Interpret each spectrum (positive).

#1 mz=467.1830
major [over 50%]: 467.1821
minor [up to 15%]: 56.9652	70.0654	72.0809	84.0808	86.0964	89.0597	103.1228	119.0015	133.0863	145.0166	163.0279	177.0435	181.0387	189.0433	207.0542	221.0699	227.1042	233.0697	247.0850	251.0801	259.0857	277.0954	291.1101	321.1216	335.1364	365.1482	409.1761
Fragments with one fitting formula: 103.1228 C5H15N2+, 89.0597 C4H9O2+, 86.0964 C5H12N+, 84.0808 C5H10N+, 72.0809 C4H10N+, 70.0654 C4H8N+. Often a marker: 89.0597 (polyethylene glycol unit), 86.0964 (leucine or isoleucine immonium), 70.0654 (proline immonium); isomers are possible. RT = 154 s

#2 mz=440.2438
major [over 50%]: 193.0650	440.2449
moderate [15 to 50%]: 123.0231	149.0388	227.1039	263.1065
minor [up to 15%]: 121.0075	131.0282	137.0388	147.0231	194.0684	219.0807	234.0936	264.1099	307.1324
Ion formula probably C17H39NNaO10+. This ion alone may not settle the call. RT = 155 s

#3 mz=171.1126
major [over 50%]: 112.0757 [C6H10NO+]	129.1022 [C6H13N2O+]
moderate [15 to 50%]: 69.0702 [C5H9+]	86.0965 [C5H12N+]
minor [up to 15%]: 72.0447 [C3H6NO+]	84.0809 [C5H10N+]	88.9526	171.1127 [C8H15N2O2+ (precursor)]
C8H15N2O2+; most likely C8H14N2O2 as [M+H]+. No structure assigned. RT = 157 s.
Chance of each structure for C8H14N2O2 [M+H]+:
  16% CC(=O)NCCCCCN=C=O (in silico)
  4% 1,5-diazecane-2,4-dione, O=C1CC(=O)NCCCCCN1
  80% something else

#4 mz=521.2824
major [over 50%]: 86.0965 [C5H12N+]	128.1070 [C7H14NO+]
moderate [15 to 50%]: 70.0654 [C4H8N+]	87.0442 [C4H7O2+]	89.0597 [C4H9O2+]	133.0607 [C4H9N2O3+]	199.1806 [C11H23N2O+]	212.1281 [C11H18NO3+]	241.1910 [C13H25N2O2+]	269.1857 [C14H25N2O3+]
minor [up to 15%]: 85.0285 [C4H5O2+]	133.0861	194.1176 [C11H16NO2+]	195.1855 [C12H23N2+]	213.1962 [C12H25N2O+]	223.1805 [C13H23N2O+]	227.1755 [C12H23N2O2+]	230.1386 [C11H20NO4+]	246.1445 [C10H20N3O4+]	248.1487 [C11H22NO5+]	251.1754 [C14H23N2O2+]	277.1910 [C16H25N2O2+]	325.2124 [C17H29N2O4+]	401.2413
C22H41N4O10+; most likely C22H40N4O10 as [M+H]+. No structure assigned. RT = 157 s

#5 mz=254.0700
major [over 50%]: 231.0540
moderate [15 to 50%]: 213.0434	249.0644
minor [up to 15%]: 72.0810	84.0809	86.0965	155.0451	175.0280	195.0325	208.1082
Reads as metal adduct ion. RT = 158 s

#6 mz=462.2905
major [over 50%]: 87.0441 [C4H7O2+]	89.0597 [C4H9O2+]	133.0859
moderate [15 to 50%]: 131.0703 [C6H11O3+]	177.1121 [C8H17O4+]
minor [up to 15%]: 59.0495 [C3H7O+]	103.0389 [C4H7O3+]	103.0753 [C5H11O2+]	175.0964 [C8H15O4+]	371.2275 [C16H35O9+]
Tentatively OCCOCCOCCOCCOCCOCCOCCOCCOCCOCO or a related isomer (C19H40O11, [M+NH4]+). RT = 159 s

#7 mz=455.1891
major [over 50%]: 239.0890 [C10H13N3O4+•]
moderate [15 to 50%]: 130.0652 [C9H8N+]	257.0919 [C14H13N2O3+]
minor [up to 15%]: 70.0654 [C4H8N+]	175.0866 [C10H11N2O+]	240.0924	246.1236 [C13H16N3O2+]	274.1185 [C14H16N3O3+]
Ion formula probably C23H27N4O6+. This scan alone may not settle the call. RT = 159 s

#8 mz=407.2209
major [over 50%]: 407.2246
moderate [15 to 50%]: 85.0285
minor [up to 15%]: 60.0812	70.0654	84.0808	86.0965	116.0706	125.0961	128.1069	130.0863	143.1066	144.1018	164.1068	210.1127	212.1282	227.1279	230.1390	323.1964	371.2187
Fragments with one fitting formula: 144.1018 C7H14NO2+, 143.1066 C8H15O2+, 130.0863 C6H12NO2+, 125.0961 C8H13O+, 86.0965 C5H12N+, 85.0285 C4H5O2+, 84.0808 C5H10N+, 70.0654 C4H8N+, 60.0812 C3H10N+. Often a marker: 86.0965 (leucine or isoleucine immonium), 85.0285 (the acylcarnitine marker); isomers are possible. Tentative formulas, best first: C18H35N2O6S+ 0.33. RT = 160 s

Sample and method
Source: Homo sapiens
Mass spectrometer: Q Exactive
Study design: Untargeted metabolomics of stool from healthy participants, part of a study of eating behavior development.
Method: C18 RP-UHPLC, Q Exactive, positive mode
Clinical group: healthy
Material: stool
Extract: ethanol-water (9:1)
Study: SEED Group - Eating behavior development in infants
